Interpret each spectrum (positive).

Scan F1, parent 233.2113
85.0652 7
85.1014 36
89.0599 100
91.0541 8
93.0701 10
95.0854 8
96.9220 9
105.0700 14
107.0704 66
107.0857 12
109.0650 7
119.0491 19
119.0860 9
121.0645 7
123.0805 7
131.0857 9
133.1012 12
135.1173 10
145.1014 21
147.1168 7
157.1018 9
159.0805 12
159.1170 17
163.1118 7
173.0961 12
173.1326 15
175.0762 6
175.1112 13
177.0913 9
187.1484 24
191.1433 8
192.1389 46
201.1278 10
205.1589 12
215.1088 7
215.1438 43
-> C13H29O3+; most likely C13H28O3 as [M+H]+. No structure assigned. Elutes at 10.1 min.

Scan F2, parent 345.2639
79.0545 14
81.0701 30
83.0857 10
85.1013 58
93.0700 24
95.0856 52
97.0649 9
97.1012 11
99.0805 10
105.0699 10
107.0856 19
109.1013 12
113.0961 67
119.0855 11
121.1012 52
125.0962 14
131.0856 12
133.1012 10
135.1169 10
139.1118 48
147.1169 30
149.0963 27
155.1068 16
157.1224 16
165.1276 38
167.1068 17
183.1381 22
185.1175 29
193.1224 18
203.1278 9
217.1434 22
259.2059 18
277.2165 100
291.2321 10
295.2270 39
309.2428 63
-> A weak lead: FA 18:1;O3 methyl ester, C19H36O5, [M+H]+. Elutes at 10.2 min.
Peak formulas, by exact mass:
79.0545 C6H7+
81.0701 C6H9+
83.0857 C6H11+
85.1013 C6H13+
93.0700 C7H9+
95.0856 C7H11+
97.0649 C6H9O+
97.1012 C7H13+
99.0805 C6H11O+
105.0699 C8H9+
107.0856 C8H11+
109.1013 C8H13+
113.0961 C7H13O+
119.0855 C9H11+
121.1012 C9H13+
125.0962 C8H13O+
131.0856 C10H11+
133.1012 C10H13+
135.1169 C10H15+
139.1118 C9H15O+
147.1169 C11H15+ loss of C8H22O5
149.0963 C10H13O+ loss of C9H24O4
155.1068 C9H15O2+ loss of C10H22O3
157.1224 C9H17O2+ loss of C10H20O3
165.1276 C11H17O+ loss of C8H20O4
167.1068 C10H15O2+ loss of C9H22O3
183.1381 C11H19O2+ loss of C8H18O3
185.1175 C10H17O3+ loss of C9H20O2
203.1278 C10H19O4+ loss of C9H18O
217.1434 C11H21O4+ loss of C8H16O
259.2059 C18H27O+ loss of CH10O4
277.2165 C18H29O2+ loss of CH8O3
291.2321 C19H31O2+ loss of 3 H2O
295.2270 C18H31O3+ loss of CH6O2
309.2428 C19H33O3+ loss of 2 H2O

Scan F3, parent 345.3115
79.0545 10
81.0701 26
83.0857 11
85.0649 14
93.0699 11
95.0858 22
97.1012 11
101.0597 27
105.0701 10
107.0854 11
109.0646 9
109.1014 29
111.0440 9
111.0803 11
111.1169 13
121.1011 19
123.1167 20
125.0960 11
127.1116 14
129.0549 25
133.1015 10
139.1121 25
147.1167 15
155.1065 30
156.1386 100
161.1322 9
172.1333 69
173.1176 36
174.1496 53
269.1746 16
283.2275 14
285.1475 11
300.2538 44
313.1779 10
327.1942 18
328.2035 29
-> Ion formula probably C19H41N2O3+. Elutes at 10.1 min.
Peak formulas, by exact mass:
79.0545 C6H7+
81.0701 C6H9+
83.0857 C6H11+
85.0649 C5H9O+
93.0699 C7H9+
95.0858 C7H11+
97.1012 C7H13+
101.0597 C5H9O2+
105.0701 C8H9+
107.0854 C8H11+
109.0646 C7H9O+
109.1014 C8H13+
111.0440 C6H7O2+
111.0803 C7H11O+
111.1169 C8H15+
121.1011 C9H13+
123.1167 C9H15+
125.0960 C8H13O+
127.1116 C8H15O+
129.0549 C6H9O3+
133.1015 C10H13+
139.1121 C9H15O+
147.1167 C11H15+ loss of C8H26N2O3
155.1065 C9H15O2+ loss of C10H26N2O
156.1386 C9H18NO+ loss of C10H23NO2
161.1322 C12H17+ loss of C7H24N2O3
172.1333 C9H18NO2+ loss of C10H23NO
173.1176 C9H17O3+ loss of C10H24N2
174.1496 C9H20NO2+ loss of C10H21NO
300.2538 C17H34NO3+ loss of C2H7N

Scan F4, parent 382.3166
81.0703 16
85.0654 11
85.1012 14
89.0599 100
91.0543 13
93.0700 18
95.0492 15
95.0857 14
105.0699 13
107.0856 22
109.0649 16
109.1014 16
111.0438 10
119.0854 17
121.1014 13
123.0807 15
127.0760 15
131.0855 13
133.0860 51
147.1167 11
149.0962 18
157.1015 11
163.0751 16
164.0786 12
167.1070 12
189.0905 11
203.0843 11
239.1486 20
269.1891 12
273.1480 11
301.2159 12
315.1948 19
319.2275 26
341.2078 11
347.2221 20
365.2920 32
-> C19H44NO6+; most likely C19H40O6 as [M+NH4]+. No structure assigned. Likely class: Organooxygen compounds. This scan alone may not settle the call. Elutes at 10.1 min.
Peak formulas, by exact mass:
81.0703 C6H9+
85.0654 C5H9O+
85.1012 C6H13+
89.0599 C4H9O2+
91.0543 C7H7+
93.0700 C7H9+
95.0492 C6H7O+
95.0857 C7H11+
105.0699 C8H9+
107.0856 C8H11+
109.0649 C7H9O+
109.1014 C8H13+
111.0438 C6H7O2+
119.0854 C9H11+
121.1014 C9H13+
123.0807 C8H11O+
127.0760 C7H11O2+
131.0855 C10H11+
133.0860 C6H13O3+
147.1167 C11H15+
149.0962 C10H13O+
157.1015 C12H13+
167.1070 C10H15O2+
239.1486 C10H23O6+ loss of C9H21N

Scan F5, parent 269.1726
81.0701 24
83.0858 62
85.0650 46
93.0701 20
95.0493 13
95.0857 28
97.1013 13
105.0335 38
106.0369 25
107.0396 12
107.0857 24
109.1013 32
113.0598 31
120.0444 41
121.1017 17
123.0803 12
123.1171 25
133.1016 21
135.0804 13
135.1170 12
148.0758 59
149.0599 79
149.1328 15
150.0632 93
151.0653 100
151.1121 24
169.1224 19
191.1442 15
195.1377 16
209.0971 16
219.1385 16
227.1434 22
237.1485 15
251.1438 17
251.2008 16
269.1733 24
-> Ion formula probably C13H26NaO4+. This scan alone may not settle the call. Elutes at 10.1 min.

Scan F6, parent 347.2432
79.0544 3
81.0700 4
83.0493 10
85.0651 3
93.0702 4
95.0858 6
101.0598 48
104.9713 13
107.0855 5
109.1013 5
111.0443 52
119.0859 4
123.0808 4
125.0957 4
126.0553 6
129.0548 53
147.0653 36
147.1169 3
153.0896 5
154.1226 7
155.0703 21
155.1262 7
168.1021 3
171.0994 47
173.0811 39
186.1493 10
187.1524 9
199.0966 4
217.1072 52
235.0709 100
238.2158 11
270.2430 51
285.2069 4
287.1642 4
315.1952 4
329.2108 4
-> C18H35O6+; most likely C18H34O6 as [M+H]+. No structure assigned. This scan alone may not settle the call. Elutes at 10.2 min.
Peak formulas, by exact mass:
81.0700 C6H9+
83.0493 C5H7O+
95.0858 C7H11+
101.0598 C5H9O2+
107.0855 C8H11+
109.1013 C8H13+
111.0443 C6H7O2+
129.0548 C6H9O3+
147.0653 C6H11O4+
155.0703 C8H11O3+ loss of C10H24O3
173.0811 C8H13O4+ loss of C10H22O2
217.1072 C10H17O5+ loss of C8H18O
285.2069 C16H29O4+ loss of C2H6O2
Ranked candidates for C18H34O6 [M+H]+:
6-O-[2-(2-hydroxyethoxy)ethyl] 1-O-octyl hexanedioate, CCCCCCCCOC(=O)CCCCC(=O)OCCOCCO (0.22)
something else (0.78)

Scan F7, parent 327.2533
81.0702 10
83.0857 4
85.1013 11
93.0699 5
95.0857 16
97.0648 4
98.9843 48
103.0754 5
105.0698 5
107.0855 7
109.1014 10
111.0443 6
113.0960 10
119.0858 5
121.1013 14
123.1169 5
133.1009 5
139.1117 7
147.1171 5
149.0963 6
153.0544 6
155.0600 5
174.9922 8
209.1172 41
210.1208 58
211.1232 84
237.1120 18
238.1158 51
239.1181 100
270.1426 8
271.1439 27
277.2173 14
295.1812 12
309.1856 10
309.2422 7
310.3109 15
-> The ion is C19H35O4+. This scan alone may not settle the call. Much of the strong signal is not assigned to this ion. Elutes at 10.2 min.

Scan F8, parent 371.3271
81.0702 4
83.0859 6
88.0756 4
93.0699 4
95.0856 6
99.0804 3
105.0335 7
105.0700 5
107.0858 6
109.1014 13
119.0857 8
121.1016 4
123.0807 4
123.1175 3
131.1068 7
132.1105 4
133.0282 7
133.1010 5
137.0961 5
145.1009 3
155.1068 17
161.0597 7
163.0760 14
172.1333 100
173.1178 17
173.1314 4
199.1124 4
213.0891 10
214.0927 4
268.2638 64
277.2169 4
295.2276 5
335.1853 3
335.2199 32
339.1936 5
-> Ion formula probably C21H43N2O3+. This scan alone may not settle the call. Elutes at 10.1 min.
Peak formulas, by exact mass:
83.0859 C6H11+
95.0856 C7H11+
105.0335 C7H5O+
105.0700 C8H9+
107.0858 C8H11+
109.1014 C8H13+
119.0857 C9H11+
123.0807 C8H11O+
131.1068 C7H15O2+
133.1010 C10H13+
137.0961 C9H13O+
155.1068 C9H15O2+
163.0760 C10H11O2+
172.1333 C9H18NO2+ loss of C12H25NO
173.1178 C9H17O3+ loss of C12H26N2
268.2638 C17H34NO+ loss of C4H9NO2

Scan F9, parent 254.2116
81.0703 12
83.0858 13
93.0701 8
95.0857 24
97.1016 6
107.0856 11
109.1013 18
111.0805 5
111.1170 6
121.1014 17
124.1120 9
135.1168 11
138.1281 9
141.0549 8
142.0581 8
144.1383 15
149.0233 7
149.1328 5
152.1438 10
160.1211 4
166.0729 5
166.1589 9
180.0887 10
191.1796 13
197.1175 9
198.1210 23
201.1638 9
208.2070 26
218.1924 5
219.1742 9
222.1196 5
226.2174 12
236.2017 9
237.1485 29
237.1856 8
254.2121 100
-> The ion is C15H28NO2+. Elutes at 10.0 min.
Peak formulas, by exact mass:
81.0703 C6H9+ loss of C9H19NO2
83.0858 C6H11+ loss of C9H17NO2
93.0701 C7H9+ loss of C8H19NO2
95.0857 C7H11+ loss of C8H17NO2
97.1016 C7H13+ loss of C8H15NO2
107.0856 C8H11+ loss of C7H17NO2
109.1013 C8H13+ loss of C7H15NO2
111.0805 C7H11O+ loss of C8H17NO
111.1170 C8H15+ loss of C7H13NO2
121.1014 C9H13+ loss of C6H15NO2
124.1120 C8H14N+ loss of C7H14O2
135.1168 C10H15+ loss of C5H13NO2
138.1281 C9H16N+ loss of C6H12O2
144.1383 C8H18NO+ loss of C7H10O
149.1328 C11H17+ loss of C4H11NO2
152.1438 C10H18N+ loss of C5H10O2
166.1589 C11H20N+ loss of C4H8O2
191.1796 C14H23+ loss of CH5NO2
201.1638 C15H21+ loss of 2 H2O + NH3
208.2070 C14H26N+ loss of CH2O2
219.1742 C15H23O+ loss of H2O + NH3
226.2174 C14H28NO+ loss of CO
236.2017 C15H26NO+ loss of H2O
237.1856 C15H25O2+ loss of NH3
254.2121 C15H28NO2+ precursor

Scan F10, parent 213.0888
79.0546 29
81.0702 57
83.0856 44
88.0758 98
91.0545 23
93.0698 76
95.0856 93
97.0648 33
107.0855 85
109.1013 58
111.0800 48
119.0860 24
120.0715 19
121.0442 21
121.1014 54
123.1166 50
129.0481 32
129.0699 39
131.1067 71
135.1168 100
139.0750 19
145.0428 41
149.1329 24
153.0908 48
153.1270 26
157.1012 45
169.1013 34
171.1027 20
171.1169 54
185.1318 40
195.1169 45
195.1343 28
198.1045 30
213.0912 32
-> By mass alone: 157.1012 C12H13+, 131.1067 C7H15O2+, 129.0699 C10H9+, 121.1014 C9H13+, 119.0860 C9H11+, 109.1013 C8H13+, 107.0855 C8H11+, 97.0648 C6H9O+, 95.0856 C7H11+, 93.0698 C7H9+, 91.0545 C7H7+, 88.0758 C4H10NO+, 83.0856 C6H11+, 81.0702 C6H9+, 79.0546 C6H7+. Commonly read as 91.0545 (benzyl or tropylium), though other structures fit. No formula scored well. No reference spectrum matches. Elutes at 10.2 min.

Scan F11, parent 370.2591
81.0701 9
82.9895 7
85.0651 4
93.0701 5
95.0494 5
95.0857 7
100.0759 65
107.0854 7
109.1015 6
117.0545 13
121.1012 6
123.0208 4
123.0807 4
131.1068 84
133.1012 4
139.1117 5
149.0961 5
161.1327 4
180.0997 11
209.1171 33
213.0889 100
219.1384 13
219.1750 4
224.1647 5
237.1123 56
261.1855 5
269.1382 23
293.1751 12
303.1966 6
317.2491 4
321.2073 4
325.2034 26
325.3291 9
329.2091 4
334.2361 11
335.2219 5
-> Ion formula probably C20H36NO5+. Elutes at 10.2 min.
Peak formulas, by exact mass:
81.0701 C6H9+
85.0651 C5H9O+
93.0701 C7H9+
95.0494 C6H7O+
95.0857 C7H11+
107.0854 C8H11+
109.1015 C8H13+
117.0545 C5H9O3+
121.1012 C9H13+
123.0807 C8H11O+
131.1068 C7H15O2+
133.1012 C10H13+
139.1117 C9H15O+
149.0961 C10H13O+
161.1327 C12H17+
209.1171 C12H17O3+ loss of C8H19NO2
219.1750 C15H23O+ loss of C5H13NO4
224.1647 C13H22NO2+ loss of C7H14O3
261.1855 C17H25O2+ loss of C3H11NO3
269.1382 C14H21O5+ loss of C6H15N
293.1751 C17H25O4+ loss of C3H11NO
303.1966 C19H27O3+ loss of CH9NO2
321.2073 C19H29O4+ loss of CH7NO
335.2219 C20H31O4+ loss of H2O + NH3

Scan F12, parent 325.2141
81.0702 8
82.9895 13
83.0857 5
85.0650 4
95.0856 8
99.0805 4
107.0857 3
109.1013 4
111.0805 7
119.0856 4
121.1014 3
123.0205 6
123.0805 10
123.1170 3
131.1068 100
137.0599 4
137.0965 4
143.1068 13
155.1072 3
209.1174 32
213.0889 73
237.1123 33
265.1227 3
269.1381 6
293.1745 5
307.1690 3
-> Ion formula probably C15H34O5P+. This scan alone may not settle the call. Elutes at 10.2 min.
Peak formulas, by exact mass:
81.0702 C6H9+
82.9895 H4O3P+
83.0857 C6H11+
95.0856 C7H11+
111.0805 C7H11O+
119.0856 C9H11+
123.0205 C3H8O3P+
123.0805 C8H11O+
131.1068 C7H15O2+ loss of C8H19O3P
137.0965 C9H13O+ loss of C6H21O4P
143.1068 C8H15O2+ loss of C7H19O3P
213.0889 C7H18O5P+ loss of C8H16

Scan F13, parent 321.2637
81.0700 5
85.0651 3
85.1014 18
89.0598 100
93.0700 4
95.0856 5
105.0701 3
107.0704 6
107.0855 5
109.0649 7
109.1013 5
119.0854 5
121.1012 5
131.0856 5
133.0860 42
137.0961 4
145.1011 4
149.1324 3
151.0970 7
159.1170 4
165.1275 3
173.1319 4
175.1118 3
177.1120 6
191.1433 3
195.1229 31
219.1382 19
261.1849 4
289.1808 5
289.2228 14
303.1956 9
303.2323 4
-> [M+H]+ of C17H36O5; a weak lead is 2-[2-[2-(2-nonoxyethoxy)ethoxy]ethoxy]ethanol, CCCCCCCCCOCCOCCOCCOCCO or something close to it. Likely class: Organooxygen compounds. Elutes at 10.1 min.
Peak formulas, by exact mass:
81.0700 C6H9+
85.1014 C6H13+
93.0700 C7H9+
95.0856 C7H11+
107.0704 C4H11O3+
107.0855 C8H11+
109.0649 C7H9O+
109.1013 C8H13+
119.0854 C9H11+
121.1012 C9H13+
131.0856 C10H11+ loss of C7H26O5
151.0970 C6H15O4+ loss of C11H22O
159.1170 C12H15+ loss of C5H22O5
195.1229 C8H19O5+ loss of C9H18
Ranked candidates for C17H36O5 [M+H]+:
2-[2-[2-(2-nonoxyethoxy)ethoxy]ethoxy]ethanol, CCCCCCCCCOCCOCCOCCOCCO (0.20)
something else (0.80)

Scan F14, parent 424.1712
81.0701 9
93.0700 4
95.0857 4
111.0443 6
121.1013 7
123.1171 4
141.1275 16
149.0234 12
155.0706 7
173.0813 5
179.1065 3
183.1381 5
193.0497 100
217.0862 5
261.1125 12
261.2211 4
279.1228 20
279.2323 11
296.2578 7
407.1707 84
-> By mass alone: 173.0813 C8H13O4+, 155.0706 C8H11O3+, 141.1275 C9H17O+, 121.1013 C9H13+, 111.0443 C6H7O2+, 81.0701 C6H9+. No formula scored well. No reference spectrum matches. Elutes at 10.1 min.

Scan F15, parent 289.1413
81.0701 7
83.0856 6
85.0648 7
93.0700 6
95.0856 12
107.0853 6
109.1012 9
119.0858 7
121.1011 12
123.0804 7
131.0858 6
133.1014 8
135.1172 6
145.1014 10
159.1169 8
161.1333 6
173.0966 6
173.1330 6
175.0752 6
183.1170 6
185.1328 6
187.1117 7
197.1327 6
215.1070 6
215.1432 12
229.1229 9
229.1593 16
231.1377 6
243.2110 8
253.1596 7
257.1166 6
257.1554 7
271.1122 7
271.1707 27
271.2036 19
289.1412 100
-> C15H22NaO4+; most likely C15H22O4 as [M+Na]+. No structure assigned. Elutes at 10.1 min.
Peak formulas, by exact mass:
81.0701 C6H9+
83.0856 C6H11+
85.0648 C5H9O+
93.0700 C7H9+ loss of C8H13NaO4
95.0856 C7H11+ loss of C8H11NaO4
107.0853 C8H11+ loss of C7H11NaO4
109.1012 C8H13+ loss of C7H9NaO4
119.0858 C9H11+ loss of C6H11NaO4
121.1011 C9H13+ loss of C6H9NaO4
123.0804 C8H11O+ loss of C7H11NaO3
131.0858 C10H11+ loss of C5H11NaO4
133.1014 C10H13+ loss of C5H9NaO4
135.1172 C10H15+ loss of C5H7NaO4
145.1014 C11H13+ loss of C4H9NaO4
159.1169 C12H15+ loss of C3H7NaO4
161.1333 C12H17+ loss of C3H5NaO4
173.0966 C12H13O+ loss of C3H9NaO3
173.1330 C13H17+ loss of C2H5NaO4
175.0752 C11H11O2+ loss of C4H11NaO2
183.1170 C14H15+ loss of CH7NaO4
185.1328 C14H17+ loss of CH5NaO4
187.1117 C13H15O+ loss of C2H7NaO3
197.1327 C15H17+ loss of H5NaO4
215.1070 C14H15O2+ loss of CH7NaO2
215.1432 C15H19O+ loss of H3NaO3
229.1229 C15H17O2+ loss of H5NaO2
231.1377 C15H19O2+ loss of H3NaO2
289.1412 C15H22NaO4+ precursor

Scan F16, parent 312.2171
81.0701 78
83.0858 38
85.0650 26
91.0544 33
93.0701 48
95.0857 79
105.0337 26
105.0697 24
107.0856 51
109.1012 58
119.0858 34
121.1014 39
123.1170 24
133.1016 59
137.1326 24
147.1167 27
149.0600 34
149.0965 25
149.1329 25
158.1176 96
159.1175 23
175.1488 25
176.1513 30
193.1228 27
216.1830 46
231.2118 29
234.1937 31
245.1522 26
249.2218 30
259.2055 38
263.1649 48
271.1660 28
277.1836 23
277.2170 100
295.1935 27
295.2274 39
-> Ion formula probably C17H30NO4+. Elutes at 10.1 min.
Peak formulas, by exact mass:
81.0701 C6H9+
83.0858 C6H11+
85.0650 C5H9O+
91.0544 C7H7+
93.0701 C7H9+
95.0857 C7H11+
105.0337 C7H5O+
105.0697 C8H9+
107.0856 C8H11+
109.1012 C8H13+
119.0858 C9H11+ loss of C8H19NO4
121.1014 C9H13+ loss of C8H17NO4
123.1170 C9H15+ loss of C8H15NO4
133.1016 C10H13+ loss of C7H17NO4
137.1326 C10H17+ loss of C7H13NO4
147.1167 C11H15+ loss of C6H15NO4
149.0600 C9H9O2+ loss of C8H21NO2
149.0965 C10H13O+ loss of C7H17NO3
149.1329 C11H17+ loss of C6H13NO4
158.1176 C8H16NO2+ loss of C9H14O2
159.1175 C12H15+ loss of C5H15NO4
175.1488 C13H19+ loss of C4H11NO4
193.1228 C12H17O2+ loss of C5H13NO2
263.1649 C16H23O3+ loss of CH7NO

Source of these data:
Source given for the study: environmental samples
Instrument: Q Exactive
Sample metadata: setting: coral reef; material: reef water dissolved organic matter
Title: Moorea2021 Diel PearlJam Recharge
Tags: Coral reefs, DOM
